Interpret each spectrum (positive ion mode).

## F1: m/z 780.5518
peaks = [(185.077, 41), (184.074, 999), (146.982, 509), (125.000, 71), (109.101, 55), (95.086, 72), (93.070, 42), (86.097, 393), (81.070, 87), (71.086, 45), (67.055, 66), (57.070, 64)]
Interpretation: A weak lead: PC 36:5, C44H78NO8P, [M+H]+. Confidence 0.68. Elutes at 7.3 min.
Peak assignments: m/z 184.074 C5H15NO4P+ | m/z 125.000 C2H6O4P+ | m/z 109.101 C8H13+ | m/z 95.086 C7H11+ | m/z 93.070 C7H9+ | m/z 86.097 C5H12N+ | m/z 81.070 C6H9+ | m/z 71.086 C5H11+ | m/z 67.055 C5H7+ | m/z 57.070 C4H9+

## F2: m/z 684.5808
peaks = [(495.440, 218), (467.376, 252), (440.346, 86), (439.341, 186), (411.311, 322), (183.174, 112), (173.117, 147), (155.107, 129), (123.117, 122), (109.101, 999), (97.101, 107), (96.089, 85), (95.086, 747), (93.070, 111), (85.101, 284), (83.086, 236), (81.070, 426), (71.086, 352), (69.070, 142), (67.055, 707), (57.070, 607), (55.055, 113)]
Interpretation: Tentative composition C40H78NO7+. Elutes at 7.3 min.
Peak assignments: m/z 495.440 C31H59O4+ | m/z 439.341 C26H47O5+ | m/z 411.311 C24H43O5+ | m/z 183.174 C12H23O+ | m/z 173.117 C9H17O3+ | m/z 155.107 C9H15O2+ | m/z 123.117 C9H15+ | m/z 109.101 C8H13+ | m/z 97.101 C7H13+ | m/z 95.086 C7H11+ | m/z 93.070 C7H9+ | m/z 85.101 C6H13+ | m/z 83.086 C6H11+ | m/z 81.070 C6H9+ | m/z 71.086 C5H11+ | m/z 69.070 C5H9+ | m/z 67.055 C5H7+ | m/z 57.070 C4H9+ | m/z 55.055 C4H7+

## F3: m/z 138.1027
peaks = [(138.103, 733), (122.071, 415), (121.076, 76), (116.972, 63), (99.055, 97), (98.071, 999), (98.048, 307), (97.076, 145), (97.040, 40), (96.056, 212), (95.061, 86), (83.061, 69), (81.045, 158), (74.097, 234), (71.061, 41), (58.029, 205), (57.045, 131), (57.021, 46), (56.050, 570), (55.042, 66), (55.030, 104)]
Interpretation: Ion C7H12N3+, likely [M+H]+ of C7H11N3; structure open. Confidence 0.81. Elutes at 7.3 min.
Peak assignments: m/z 138.103 C7H12N3+ precursor | m/z 122.071 C6H8N3+ | m/z 121.076 C7H9N2+ | m/z 98.071 C4H8N3+ | m/z 97.076 C5H9N2+ | m/z 96.056 C4H6N3+ | m/z 95.061 C5H7N2+ | m/z 83.061 C4H7N2+ | m/z 81.045 C4H5N2+ | m/z 71.061 C3H7N2+ | m/z 57.045 C2H5N2+ | m/z 56.050 C3H6N+ | m/z 55.030 C2H3N2+

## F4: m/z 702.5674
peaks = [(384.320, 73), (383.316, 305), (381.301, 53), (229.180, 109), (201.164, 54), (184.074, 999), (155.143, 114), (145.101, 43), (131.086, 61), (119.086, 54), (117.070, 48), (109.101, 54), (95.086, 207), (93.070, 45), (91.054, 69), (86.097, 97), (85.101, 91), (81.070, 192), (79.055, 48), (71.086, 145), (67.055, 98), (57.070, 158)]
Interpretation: Fragments with one fitting formula: 155.143 C10H19O+, 131.086 C10H11+, 119.086 C9H11+, 109.101 C8H13+, 95.086 C7H11+, 91.054 C7H7+, 86.097 C5H12N+, 85.101 C6H13+, 81.070 C6H9+, 71.086 C5H11+, 67.055 C5H7+, 57.070 C4H9+. Elutes at 7.4 min.

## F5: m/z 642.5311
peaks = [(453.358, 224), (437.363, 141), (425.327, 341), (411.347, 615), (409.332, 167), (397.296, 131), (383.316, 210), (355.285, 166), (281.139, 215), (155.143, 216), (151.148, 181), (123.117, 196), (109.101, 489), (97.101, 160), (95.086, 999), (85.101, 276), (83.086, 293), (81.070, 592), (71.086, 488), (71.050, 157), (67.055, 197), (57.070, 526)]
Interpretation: Tentative composition C37H72NO7+. Elutes at 7.4 min.
Peak assignments: m/z 453.358 C27H49O5+ | m/z 437.363 C27H49O4+ | m/z 425.327 C25H45O5+ | m/z 411.347 C25H47O4+ | m/z 409.332 C25H45O4+ | m/z 397.296 C23H41O5+ | m/z 383.316 C23H43O4+ | m/z 355.285 C21H39O4+ | m/z 281.139 C15H21O5+ | m/z 155.143 C10H19O+ | m/z 151.148 C11H19+ | m/z 123.117 C9H15+ | m/z 109.101 C8H13+ | m/z 97.101 C7H13+ | m/z 95.086 C7H11+ | m/z 85.101 C6H13+ | m/z 83.086 C6H11+ | m/z 81.070 C6H9+ | m/z 71.086 C5H11+ | m/z 71.050 C4H7O+ | m/z 67.055 C5H7+ | m/z 57.070 C4H9+

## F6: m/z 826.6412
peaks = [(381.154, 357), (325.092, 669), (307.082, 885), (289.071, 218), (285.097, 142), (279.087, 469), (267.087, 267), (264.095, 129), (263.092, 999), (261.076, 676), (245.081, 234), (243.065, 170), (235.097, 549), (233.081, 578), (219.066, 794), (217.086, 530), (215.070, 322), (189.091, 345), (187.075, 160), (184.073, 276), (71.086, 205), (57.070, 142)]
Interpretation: Fragments with one fitting formula: 71.086 C5H11+, 57.070 C4H9+. Elutes at 7.4 min.

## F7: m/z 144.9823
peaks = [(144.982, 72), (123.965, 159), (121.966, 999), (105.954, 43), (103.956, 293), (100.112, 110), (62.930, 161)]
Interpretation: Likely inorganic or metal-containing ion. Confidence 0.80. Elutes at 7.4 min.

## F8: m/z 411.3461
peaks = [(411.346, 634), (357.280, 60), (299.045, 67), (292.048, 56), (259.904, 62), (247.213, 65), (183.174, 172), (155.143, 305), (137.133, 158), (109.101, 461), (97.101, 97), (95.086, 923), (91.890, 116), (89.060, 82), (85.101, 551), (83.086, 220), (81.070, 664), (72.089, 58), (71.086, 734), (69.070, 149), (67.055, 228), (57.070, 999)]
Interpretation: Tentative composition C25H47O4+. Elutes at 7.5 min.
Peak assignments: m/z 411.346 C25H47O4+ precursor | m/z 183.174 C12H23O+ | m/z 155.143 C10H19O+ | m/z 137.133 C10H17+ | m/z 109.101 C8H13+ | m/z 97.101 C7H13+ | m/z 95.086 C7H11+ | m/z 85.101 C6H13+ | m/z 83.086 C6H11+ | m/z 81.070 C6H9+ | m/z 71.086 C5H11+ | m/z 69.070 C5H9+ | m/z 67.055 C5H7+ | m/z 57.070 C4H9+

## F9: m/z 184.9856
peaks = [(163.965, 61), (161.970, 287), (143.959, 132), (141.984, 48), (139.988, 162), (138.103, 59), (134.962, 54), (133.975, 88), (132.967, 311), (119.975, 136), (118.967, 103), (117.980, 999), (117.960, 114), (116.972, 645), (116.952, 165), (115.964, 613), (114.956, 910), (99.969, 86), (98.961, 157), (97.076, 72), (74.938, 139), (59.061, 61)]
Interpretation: Likely inorganic or metal-containing ion. This scan alone may not settle the call. Confidence 0.78. Elutes at 7.5 min.

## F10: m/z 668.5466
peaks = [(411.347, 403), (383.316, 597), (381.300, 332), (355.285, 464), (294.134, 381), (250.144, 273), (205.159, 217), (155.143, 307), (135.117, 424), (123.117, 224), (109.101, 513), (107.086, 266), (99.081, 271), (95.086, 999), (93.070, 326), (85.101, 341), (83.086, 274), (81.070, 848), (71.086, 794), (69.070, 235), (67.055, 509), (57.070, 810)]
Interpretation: Tentative composition C39H74NO7+. Another ion of the same compound would help confirm this. Confidence 0.82. Elutes at 7.5 min.
Peak assignments: m/z 411.347 C25H47O4+ | m/z 383.316 C23H43O4+ | m/z 381.300 C23H41O4+ | m/z 355.285 C21H39O4+ | m/z 294.134 C15H20NO5+ | m/z 250.144 C14H20NO3+ | m/z 205.159 C14H21O+ | m/z 155.143 C10H19O+ | m/z 135.117 C10H15+ | m/z 123.117 C9H15+ | m/z 109.101 C8H13+ | m/z 107.086 C8H11+ | m/z 99.081 C6H11O+ | m/z 95.086 C7H11+ | m/z 93.070 C7H9+ | m/z 85.101 C6H13+ | m/z 83.086 C6H11+ | m/z 81.070 C6H9+ | m/z 71.086 C5H11+ | m/z 69.070 C5H9+ | m/z 67.055 C5H7+ | m/z 57.070 C4H9+

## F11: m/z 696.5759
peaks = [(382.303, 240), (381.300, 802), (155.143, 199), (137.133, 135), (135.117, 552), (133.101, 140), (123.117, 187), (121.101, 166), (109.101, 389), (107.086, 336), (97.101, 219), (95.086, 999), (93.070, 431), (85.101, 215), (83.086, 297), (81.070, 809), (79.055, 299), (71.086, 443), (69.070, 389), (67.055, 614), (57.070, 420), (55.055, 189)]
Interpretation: Tentative composition C41H78NO7+. Elutes at 7.5 min.
Peak assignments: m/z 381.300 C23H41O4+ | m/z 155.143 C10H19O+ | m/z 137.133 C10H17+ | m/z 135.117 C10H15+ | m/z 133.101 C10H13+ | m/z 123.117 C9H15+ | m/z 121.101 C9H13+ | m/z 109.101 C8H13+ | m/z 107.086 C8H11+ | m/z 97.101 C7H13+ | m/z 95.086 C7H11+ | m/z 93.070 C7H9+ | m/z 85.101 C6H13+ | m/z 83.086 C6H11+ | m/z 81.070 C6H9+ | m/z 79.055 C6H7+ | m/z 71.086 C5H11+ | m/z 69.070 C5H9+ | m/z 67.055 C5H7+ | m/z 57.070 C4H9+ | m/z 55.055 C4H7+

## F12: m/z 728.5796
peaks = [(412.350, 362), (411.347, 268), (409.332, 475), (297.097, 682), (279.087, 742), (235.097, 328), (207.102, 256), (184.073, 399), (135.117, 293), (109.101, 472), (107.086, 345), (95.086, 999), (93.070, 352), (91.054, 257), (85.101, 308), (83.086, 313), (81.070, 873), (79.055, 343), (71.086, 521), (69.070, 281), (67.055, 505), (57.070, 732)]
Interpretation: Fragments with one fitting formula: 135.117 C10H15+, 109.101 C8H13+, 107.086 C8H11+, 95.086 C7H11+, 93.070 C7H9+, 91.054 C7H7+, 85.101 C6H13+, 83.086 C6H11+, 81.070 C6H9+, 79.055 C6H7+, 71.086 C5H11+, 69.070 C5H9+, 67.055 C5H7+, 57.070 C4H9+. Elutes at 7.7 min.

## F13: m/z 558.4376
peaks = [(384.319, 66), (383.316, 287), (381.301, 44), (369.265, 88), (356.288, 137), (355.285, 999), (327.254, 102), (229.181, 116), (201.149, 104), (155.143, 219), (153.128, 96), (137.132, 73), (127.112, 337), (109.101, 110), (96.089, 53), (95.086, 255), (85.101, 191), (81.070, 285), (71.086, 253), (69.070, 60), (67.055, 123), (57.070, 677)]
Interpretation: Tentative composition C31H60NO7+. Elutes at 7.7 min.
Peak assignments: m/z 383.316 C23H43O4+ | m/z 381.301 C23H41O4+ | m/z 369.265 C21H37O5+ | m/z 355.285 C21H39O4+ | m/z 327.254 C19H35O4+ | m/z 229.181 C13H25O3+ | m/z 201.149 C11H21O3+ | m/z 155.143 C10H19O+ | m/z 153.128 C10H17O+ | m/z 137.132 C10H17+ | m/z 127.112 C8H15O+ | m/z 109.101 C8H13+ | m/z 95.086 C7H11+ | m/z 85.101 C6H13+ | m/z 81.070 C6H9+ | m/z 71.086 C5H11+ | m/z 69.070 C5H9+ | m/z 67.055 C5H7+ | m/z 57.070 C4H9+

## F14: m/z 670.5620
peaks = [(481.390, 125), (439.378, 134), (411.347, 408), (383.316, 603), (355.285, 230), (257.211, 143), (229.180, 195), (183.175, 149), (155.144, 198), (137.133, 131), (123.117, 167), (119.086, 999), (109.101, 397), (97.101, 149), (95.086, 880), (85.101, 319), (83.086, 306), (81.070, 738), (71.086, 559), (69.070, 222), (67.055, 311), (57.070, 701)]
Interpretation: Tentative composition C39H76NO7+. Elutes at 7.7 min.
Peak assignments: m/z 481.390 C29H53O5+ | m/z 439.378 C27H51O4+ | m/z 411.347 C25H47O4+ | m/z 383.316 C23H43O4+ | m/z 355.285 C21H39O4+ | m/z 257.211 C15H29O3+ | m/z 229.180 C13H25O3+ | m/z 183.175 C12H23O+ | m/z 155.144 C10H19O+ | m/z 137.133 C10H17+ | m/z 123.117 C9H15+ | m/z 119.086 C9H11+ | m/z 109.101 C8H13+ | m/z 97.101 C7H13+ | m/z 95.086 C7H11+ | m/z 85.101 C6H13+ | m/z 83.086 C6H11+ | m/z 81.070 C6H9+ | m/z 71.086 C5H11+ | m/z 69.070 C5H9+ | m/z 67.055 C5H7+ | m/z 57.070 C4H9+

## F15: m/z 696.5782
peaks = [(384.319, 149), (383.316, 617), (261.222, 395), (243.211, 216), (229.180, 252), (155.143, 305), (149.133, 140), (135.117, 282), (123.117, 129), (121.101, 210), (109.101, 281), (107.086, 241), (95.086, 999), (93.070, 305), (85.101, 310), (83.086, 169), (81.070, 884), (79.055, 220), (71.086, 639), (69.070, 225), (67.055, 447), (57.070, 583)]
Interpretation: Tentative composition C41H78NO7+. Elutes at 7.7 min.
Peak assignments: m/z 383.316 C23H43O4+ | m/z 261.222 C18H29O+ | m/z 243.211 C18H27+ | m/z 229.180 C13H25O3+ | m/z 155.143 C10H19O+ | m/z 149.133 C11H17+ | m/z 135.117 C10H15+ | m/z 123.117 C9H15+ | m/z 121.101 C9H13+ | m/z 109.101 C8H13+ | m/z 107.086 C8H11+ | m/z 95.086 C7H11+ | m/z 93.070 C7H9+ | m/z 85.101 C6H13+ | m/z 83.086 C6H11+ | m/z 81.070 C6H9+ | m/z 79.055 C6H7+ | m/z 71.086 C5H11+ | m/z 69.070 C5H9+ | m/z 67.055 C5H7+ | m/z 57.070 C4H9+

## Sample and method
Source: Mus musculus
Acquired on: Q Exactive
Method: C18 positive mode DDA Q Exactive
Title: Maternal Infant Mouse Antibiotics
Tags: antibiotics, milk
